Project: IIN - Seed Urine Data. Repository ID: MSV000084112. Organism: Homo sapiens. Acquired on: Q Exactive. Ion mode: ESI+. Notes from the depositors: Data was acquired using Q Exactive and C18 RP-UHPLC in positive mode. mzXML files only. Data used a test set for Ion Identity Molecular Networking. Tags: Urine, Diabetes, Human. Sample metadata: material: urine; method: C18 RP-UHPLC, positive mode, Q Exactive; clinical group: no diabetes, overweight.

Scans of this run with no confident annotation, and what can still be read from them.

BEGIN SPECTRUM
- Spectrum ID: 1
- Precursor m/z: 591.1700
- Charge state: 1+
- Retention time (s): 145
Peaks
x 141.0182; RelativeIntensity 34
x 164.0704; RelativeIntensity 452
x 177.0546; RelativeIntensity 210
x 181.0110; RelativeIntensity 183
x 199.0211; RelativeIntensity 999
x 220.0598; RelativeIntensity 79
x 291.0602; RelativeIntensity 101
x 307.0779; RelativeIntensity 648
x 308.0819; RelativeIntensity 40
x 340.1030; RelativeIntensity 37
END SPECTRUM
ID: Ion formula probably C26H32NaO14+. (p = 0.90)

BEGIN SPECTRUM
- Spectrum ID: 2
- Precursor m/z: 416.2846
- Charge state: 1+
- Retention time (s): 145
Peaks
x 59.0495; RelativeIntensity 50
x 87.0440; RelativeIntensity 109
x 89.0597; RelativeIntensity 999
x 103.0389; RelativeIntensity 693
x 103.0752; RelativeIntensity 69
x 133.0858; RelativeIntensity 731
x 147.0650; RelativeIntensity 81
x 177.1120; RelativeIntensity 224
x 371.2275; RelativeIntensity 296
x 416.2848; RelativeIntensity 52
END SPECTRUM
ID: Likely formula C18H38O9 ([M+NH4]+, ion C18H42NO9+). Likely class: Organooxygen compounds. (p = 0.76)

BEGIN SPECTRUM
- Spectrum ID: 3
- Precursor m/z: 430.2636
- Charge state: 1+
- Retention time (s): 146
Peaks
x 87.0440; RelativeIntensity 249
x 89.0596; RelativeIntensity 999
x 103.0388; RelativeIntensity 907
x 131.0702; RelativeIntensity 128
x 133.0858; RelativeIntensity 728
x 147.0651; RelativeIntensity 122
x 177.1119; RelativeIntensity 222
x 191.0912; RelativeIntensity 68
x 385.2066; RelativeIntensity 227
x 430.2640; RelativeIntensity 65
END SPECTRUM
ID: Tentatively CCOC(=O)COCCOCCOCCOCCOCCOCCOCCO (C18H36O10, [M+NH4]+). Likely class: Carboxylic acids and derivatives. (p = 0.68).
Structure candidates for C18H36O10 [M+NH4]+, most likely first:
CCOC(=O)COCCOCCOCCOCCOCCOCCOCCO: 68%
COC(=O)CCOCCOCCOCCOCCOCCOCCOCCO: 5%
other: 27%

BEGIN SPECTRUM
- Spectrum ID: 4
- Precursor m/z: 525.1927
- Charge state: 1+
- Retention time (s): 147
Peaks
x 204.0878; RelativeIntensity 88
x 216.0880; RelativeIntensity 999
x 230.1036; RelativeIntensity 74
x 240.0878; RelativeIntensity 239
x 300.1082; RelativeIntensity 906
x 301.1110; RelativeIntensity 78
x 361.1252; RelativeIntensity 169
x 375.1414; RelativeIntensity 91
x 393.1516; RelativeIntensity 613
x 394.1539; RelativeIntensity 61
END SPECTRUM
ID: Tentatively COC(=O)NC(C(=O)OC)C(O)Cc1c(C)nc2n(C)c3c(ncn3C3OC(CO)C(O)C3O)c(=O)n12 (C21H28N6O10, [M+H]+). (p = 0.59).
Structure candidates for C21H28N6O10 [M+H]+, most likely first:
COC(=O)NC(C(=O)OC)C(O)Cc1c(C)nc2n(C)c3c(ncn3C3OC(CO)C(O)C3O)c(=O)n12: 59%
other: 41%

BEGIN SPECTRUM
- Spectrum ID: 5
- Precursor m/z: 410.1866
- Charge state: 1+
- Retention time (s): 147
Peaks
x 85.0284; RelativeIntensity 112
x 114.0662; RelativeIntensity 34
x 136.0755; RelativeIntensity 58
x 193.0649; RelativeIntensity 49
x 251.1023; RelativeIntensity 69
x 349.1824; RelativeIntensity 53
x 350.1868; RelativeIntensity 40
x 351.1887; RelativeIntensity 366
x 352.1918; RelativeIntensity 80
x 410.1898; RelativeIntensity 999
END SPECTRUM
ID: Fragments with one fitting formula: 136.0755 C8H10NO+, 114.0662 C4H8N3O+, 85.0284 C4H5O2+. Possible markers: 136.0755 (tyrosine immonium).

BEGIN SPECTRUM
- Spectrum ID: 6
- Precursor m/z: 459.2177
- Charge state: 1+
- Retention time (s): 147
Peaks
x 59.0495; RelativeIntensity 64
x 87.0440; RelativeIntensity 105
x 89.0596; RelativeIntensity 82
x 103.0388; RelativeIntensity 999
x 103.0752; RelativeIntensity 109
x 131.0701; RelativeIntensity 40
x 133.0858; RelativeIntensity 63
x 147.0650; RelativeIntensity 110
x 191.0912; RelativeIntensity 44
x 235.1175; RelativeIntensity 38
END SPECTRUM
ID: Fragments with one fitting formula: 103.0752 C5H11O2+, 103.0388 C4H7O3+, 87.0440 C4H7O2+.

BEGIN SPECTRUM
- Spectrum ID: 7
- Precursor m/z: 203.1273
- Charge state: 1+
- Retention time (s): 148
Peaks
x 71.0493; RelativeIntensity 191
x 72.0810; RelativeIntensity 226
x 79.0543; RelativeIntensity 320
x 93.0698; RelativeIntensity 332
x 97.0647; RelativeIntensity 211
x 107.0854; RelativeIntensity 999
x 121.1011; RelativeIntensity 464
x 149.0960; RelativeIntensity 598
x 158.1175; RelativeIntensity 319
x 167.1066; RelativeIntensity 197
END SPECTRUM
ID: Neutral losses: 2 H2O to 167.1066, 3 H2O to 149.0960. Fragments with one fitting formula: 158.1175 C8H16NO2+, 97.0647 C6H9O+, 72.0810 C4H10N+.

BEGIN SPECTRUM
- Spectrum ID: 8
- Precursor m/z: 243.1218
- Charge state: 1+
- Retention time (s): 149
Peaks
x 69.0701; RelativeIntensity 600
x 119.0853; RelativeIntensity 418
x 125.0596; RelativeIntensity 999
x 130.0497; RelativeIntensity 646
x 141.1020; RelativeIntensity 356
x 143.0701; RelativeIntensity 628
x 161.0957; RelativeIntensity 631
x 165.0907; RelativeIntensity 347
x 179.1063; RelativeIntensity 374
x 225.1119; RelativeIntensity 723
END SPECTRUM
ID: Neutral losses: H2O to 225.1119, CH2O2 + H2O to 179.1063. Fragments with one fitting formula: 143.0701 C7H11O3+, 125.0596 C7H9O2+, 69.0701 C5H9+.

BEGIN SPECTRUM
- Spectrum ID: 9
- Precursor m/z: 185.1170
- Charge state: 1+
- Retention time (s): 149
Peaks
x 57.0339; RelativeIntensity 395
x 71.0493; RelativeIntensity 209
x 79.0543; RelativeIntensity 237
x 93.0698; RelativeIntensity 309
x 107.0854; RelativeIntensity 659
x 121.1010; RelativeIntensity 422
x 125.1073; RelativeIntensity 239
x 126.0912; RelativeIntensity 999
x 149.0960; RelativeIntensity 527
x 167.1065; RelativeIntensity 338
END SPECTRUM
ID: Likely formula C10H16O3 ([M+H]+, ion C10H17O3+). (p = 0.78)

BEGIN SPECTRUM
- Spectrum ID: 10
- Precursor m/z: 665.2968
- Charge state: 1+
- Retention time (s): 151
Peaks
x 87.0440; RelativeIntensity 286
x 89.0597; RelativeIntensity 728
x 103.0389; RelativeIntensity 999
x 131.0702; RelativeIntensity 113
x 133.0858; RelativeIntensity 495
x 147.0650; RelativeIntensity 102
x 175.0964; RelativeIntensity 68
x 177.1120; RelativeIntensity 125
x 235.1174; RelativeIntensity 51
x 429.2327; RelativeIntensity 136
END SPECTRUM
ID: Candidate ion formulas, none certain: C37H45O11+ (98% of fragment height). Fragments with one fitting formula: 133.0858 C6H13O3+, 103.0389 C4H7O3+, 89.0597 C4H9O2+. Possible markers: 133.0858 (polyethylene glycol unit), 89.0597 (polyethylene glycol unit).

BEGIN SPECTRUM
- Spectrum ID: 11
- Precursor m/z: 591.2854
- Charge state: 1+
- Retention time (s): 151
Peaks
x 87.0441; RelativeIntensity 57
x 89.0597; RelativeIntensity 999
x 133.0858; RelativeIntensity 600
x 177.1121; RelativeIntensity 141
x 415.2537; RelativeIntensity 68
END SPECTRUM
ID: Ion formula probably C24H47O16+. Another ion of the same compound would help confirm this. (p = 0.84)

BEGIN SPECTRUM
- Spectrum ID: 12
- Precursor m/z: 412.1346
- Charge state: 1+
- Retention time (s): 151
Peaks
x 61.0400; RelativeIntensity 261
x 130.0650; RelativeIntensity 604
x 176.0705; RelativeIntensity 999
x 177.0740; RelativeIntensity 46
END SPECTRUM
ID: Candidate ion formulas, none certain: C17H22N3O9+ (100% of fragment height). Top candidate: [M+H]+ of C17H21N3O9. Fragments with one fitting formula: 130.0650 C9H8N+. Possible markers: 130.0650 (indole methylene).

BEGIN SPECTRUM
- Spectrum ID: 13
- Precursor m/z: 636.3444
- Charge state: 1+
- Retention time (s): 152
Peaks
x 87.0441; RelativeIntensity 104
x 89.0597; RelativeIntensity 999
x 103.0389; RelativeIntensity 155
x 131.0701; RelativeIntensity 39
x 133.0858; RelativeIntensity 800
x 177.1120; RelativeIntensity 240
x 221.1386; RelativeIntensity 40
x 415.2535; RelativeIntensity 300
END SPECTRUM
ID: Fragments with one fitting formula: 133.0858 C6H13O3+, 103.0389 C4H7O3+, 89.0597 C4H9O2+. Possible markers: 133.0858 (polyethylene glycol unit), 89.0597 (polyethylene glycol unit).

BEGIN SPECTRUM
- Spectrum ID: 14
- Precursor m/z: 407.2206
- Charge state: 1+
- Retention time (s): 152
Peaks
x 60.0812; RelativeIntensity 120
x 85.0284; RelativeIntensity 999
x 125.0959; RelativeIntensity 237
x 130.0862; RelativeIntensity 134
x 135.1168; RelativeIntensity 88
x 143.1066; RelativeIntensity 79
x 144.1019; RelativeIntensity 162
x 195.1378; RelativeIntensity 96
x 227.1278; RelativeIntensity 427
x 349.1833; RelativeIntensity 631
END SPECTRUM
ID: Likely formula C18H34N2O6S ([M+H]+, ion C18H35N2O6S+). (p = 0.88).
Structure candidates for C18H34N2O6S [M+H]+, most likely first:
CCCCCC(CC(=O)OC(CC(=O)[O-])C[N+](C)(C)C)SCC(N)C(=O)O (in silico): 19%
other: 81%

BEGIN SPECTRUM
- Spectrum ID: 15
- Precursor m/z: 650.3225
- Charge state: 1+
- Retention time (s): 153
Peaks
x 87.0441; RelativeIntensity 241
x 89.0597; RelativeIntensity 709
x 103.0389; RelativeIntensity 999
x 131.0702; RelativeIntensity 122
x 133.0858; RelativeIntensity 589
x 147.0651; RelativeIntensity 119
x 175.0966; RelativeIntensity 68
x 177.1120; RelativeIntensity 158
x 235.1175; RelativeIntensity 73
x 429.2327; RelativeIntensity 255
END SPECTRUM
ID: Ion formula probably C26H52NO17+. (p = 0.51)

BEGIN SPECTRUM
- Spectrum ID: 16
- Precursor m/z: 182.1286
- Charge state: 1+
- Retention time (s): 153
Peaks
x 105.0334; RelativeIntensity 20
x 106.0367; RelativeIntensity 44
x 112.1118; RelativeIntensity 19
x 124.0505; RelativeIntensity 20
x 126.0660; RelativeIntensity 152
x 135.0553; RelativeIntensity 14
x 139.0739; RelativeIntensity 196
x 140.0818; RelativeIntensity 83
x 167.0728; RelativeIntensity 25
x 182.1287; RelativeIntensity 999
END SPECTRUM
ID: Likely formula C9H15N3O ([M+H]+, ion C9H16N3O+). (p = 0.85)

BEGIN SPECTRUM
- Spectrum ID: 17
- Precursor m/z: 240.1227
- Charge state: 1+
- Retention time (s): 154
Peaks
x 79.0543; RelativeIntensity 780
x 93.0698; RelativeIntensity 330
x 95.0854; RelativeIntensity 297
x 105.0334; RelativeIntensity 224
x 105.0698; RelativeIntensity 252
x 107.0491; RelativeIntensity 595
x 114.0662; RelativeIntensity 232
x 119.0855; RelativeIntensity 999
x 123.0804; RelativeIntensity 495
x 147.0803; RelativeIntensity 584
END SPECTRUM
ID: Tentatively the lipid FA 10:3;O amide of glycine (C12H17NO4, [M+H]+). (p = 0.54)

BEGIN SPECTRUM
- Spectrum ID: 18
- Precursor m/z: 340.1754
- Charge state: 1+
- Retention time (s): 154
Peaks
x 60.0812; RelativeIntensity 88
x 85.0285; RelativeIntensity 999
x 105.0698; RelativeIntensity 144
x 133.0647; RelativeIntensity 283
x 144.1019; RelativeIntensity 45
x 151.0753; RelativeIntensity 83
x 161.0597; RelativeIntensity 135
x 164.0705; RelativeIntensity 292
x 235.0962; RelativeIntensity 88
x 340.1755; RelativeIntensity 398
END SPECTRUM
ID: Tentatively the lipid CAR 10:4;O2 (C17H25NO6, [M+H]+). (p = 0.53)

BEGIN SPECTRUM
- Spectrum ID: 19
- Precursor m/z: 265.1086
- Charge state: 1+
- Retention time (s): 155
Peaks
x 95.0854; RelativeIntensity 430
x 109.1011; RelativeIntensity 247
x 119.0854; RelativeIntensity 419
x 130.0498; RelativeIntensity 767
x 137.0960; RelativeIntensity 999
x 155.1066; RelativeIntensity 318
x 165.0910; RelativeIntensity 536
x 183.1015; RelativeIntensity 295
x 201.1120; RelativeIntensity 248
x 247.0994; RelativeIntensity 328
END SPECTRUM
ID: Neutral losses: H2O to 247.0994. Fragments with one fitting formula: 137.0960 C9H13O+, 119.0854 C9H11+, 95.0854 C7H11+.

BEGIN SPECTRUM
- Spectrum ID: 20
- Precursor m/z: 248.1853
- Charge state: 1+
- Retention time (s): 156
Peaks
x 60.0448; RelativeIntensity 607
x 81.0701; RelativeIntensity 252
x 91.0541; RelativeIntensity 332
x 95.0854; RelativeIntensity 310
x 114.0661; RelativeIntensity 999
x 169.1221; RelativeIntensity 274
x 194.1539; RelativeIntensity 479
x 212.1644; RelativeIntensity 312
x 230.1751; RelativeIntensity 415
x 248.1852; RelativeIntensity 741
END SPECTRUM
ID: Likely formula C12H25NO4 ([M+H]+, ion C12H26NO4+). (p = 0.88)

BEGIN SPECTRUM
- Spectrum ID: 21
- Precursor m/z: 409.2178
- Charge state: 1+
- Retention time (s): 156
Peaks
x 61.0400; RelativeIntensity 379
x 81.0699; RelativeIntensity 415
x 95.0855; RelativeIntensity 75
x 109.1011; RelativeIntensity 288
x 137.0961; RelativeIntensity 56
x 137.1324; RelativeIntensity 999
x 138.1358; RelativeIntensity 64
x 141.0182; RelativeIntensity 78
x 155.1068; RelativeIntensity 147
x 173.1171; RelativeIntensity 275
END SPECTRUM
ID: Candidate ion formulas, none certain: C17H33N2O9+ (89% of fragment height). Fragments with one fitting formula: 137.1324 C10H17+, 109.1011 C8H13+, 81.0699 C6H9+.

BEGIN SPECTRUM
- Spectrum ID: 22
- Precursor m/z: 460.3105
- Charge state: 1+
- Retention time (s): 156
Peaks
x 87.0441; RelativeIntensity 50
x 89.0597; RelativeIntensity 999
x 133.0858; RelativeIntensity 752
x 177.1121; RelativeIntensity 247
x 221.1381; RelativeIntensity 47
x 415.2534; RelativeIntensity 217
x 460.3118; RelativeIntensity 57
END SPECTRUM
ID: Tentatively PEG-10EO, CCOCCOCCOCCOCCOCCOCCOCCOCCOCCO (C20H42O10, [M+NH4]+). (p = 0.55).
Structure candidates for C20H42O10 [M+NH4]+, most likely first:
PEG-10EO, CCOCCOCCOCCOCCOCCOCCOCCOCCOCCO: 55%
other: 45%

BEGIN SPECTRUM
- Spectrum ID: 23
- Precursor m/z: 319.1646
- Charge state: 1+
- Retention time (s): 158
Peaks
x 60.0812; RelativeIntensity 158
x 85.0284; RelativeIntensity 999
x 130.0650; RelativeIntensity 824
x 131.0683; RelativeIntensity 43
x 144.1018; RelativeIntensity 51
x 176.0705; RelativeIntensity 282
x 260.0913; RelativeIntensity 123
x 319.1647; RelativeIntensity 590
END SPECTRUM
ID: [M+H]+ of C17H22N2O4, probably C[N+](C)(C)CC(CC(=O)[O-])OC(=O)Cc1c[nH]c2ccccc12. (p = 0.72).
Structure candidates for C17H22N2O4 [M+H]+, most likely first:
C[N+](C)(C)CC(CC(=O)[O-])OC(=O)Cc1c[nH]c2ccccc12: 72%
other: 28%

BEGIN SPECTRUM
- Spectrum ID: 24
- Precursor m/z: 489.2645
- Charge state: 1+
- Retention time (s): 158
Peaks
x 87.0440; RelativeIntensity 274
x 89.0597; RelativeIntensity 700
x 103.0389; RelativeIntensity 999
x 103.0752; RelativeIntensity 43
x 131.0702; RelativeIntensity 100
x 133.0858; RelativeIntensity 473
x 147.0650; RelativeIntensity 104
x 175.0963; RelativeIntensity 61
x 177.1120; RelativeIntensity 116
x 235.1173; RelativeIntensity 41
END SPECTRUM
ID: Fragments with one fitting formula: 133.0858 C6H13O3+, 103.0389 C4H7O3+, 89.0597 C4H9O2+. Possible markers: 133.0858 (polyethylene glycol unit), 89.0597 (polyethylene glycol unit).

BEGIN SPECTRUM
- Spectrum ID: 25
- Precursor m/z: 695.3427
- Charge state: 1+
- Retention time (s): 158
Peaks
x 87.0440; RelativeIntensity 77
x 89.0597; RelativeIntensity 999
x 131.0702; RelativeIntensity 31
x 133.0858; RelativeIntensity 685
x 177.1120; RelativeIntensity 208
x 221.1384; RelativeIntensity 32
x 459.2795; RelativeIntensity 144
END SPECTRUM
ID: Candidate ion formulas, none certain: C39H51O11+ (90% of fragment height); C27H55N2O18+ (92% of fragment height). Top candidate: [M+H]+ of C39H50O11. Fragments with one fitting formula: 133.0858 C6H13O3+, 89.0597 C4H9O2+, 87.0440 C4H7O2+. Possible markers: 133.0858 (polyethylene glycol unit), 89.0597 (polyethylene glycol unit).

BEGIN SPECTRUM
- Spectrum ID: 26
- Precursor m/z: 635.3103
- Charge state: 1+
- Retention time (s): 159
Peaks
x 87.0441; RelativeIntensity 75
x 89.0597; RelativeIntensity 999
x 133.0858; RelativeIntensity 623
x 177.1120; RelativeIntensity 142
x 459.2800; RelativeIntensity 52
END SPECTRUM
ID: Likely formula C26H50O17 ([M+H]+, ion C26H51O17+). Likely class: Organooxygen compounds. (p = 0.80).
Structure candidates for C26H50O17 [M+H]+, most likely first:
O=C(O)C1OC(OCCOCCOCCOCCOCCOCCOCCOCCOCCOCCO)C(O)C(O)C1O (in silico): 10%
O=CC(O)C(O)C(O)C(O)C(=O)OCCOCCOCCOCCOCCOCCOCCOCCOCCOCCO (in silico): 3%
other: 87%

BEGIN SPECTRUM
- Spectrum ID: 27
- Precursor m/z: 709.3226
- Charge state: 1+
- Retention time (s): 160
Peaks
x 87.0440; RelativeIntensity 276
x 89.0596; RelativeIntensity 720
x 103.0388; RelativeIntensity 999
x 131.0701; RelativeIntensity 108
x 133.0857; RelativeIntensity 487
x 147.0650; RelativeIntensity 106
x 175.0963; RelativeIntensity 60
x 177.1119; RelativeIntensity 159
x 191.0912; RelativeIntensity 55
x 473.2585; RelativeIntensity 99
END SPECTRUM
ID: Candidate ion formulas, none certain: C39H49O12+ (98% of fragment height); C27H53N2O19+ (96% of fragment height). Fragments with one fitting formula: 133.0857 C6H13O3+, 103.0388 C4H7O3+, 89.0596 C4H9O2+. Possible markers: 133.0857 (polyethylene glycol unit), 89.0596 (polyethylene glycol unit).

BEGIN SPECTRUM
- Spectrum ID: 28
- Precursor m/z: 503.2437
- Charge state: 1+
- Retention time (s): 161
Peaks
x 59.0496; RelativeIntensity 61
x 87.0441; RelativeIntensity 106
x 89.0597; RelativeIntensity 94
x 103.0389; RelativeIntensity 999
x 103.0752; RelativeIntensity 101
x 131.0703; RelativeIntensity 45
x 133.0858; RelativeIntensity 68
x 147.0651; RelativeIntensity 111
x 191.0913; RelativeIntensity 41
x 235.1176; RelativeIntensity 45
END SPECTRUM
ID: Candidate ion formulas, none certain: C19H39N2O13+ (97% of fragment height). Fragments with one fitting formula: 103.0752 C5H11O2+, 103.0389 C4H7O3+, 87.0441 C4H7O2+.

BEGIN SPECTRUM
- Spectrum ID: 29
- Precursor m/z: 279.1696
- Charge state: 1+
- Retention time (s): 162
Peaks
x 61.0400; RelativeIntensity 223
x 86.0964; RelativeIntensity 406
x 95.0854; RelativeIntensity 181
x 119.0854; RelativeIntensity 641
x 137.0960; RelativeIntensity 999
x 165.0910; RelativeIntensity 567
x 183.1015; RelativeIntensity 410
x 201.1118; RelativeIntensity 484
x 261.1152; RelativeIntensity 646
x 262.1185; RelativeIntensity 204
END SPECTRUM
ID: Likely formula C15H22N2O3 ([M+H]+, ion C15H23N2O3+). A better scan would help confirm this. (p = 0.76)

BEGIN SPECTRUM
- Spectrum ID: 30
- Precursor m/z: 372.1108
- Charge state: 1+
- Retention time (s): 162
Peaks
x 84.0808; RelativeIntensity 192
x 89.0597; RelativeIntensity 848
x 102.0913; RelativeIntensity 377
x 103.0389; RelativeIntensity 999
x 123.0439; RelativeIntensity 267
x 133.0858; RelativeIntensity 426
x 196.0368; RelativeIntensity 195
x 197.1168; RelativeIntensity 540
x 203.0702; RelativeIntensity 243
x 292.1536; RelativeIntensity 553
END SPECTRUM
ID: Ion formula probably C16H22NO7S+. (p = 0.71).
Structure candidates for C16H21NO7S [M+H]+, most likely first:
O=C(CCC=Cc1ccc(O)c(OS(=O)(=O)O)c1)N1CCC(O)CC1: 32%
other: 68%
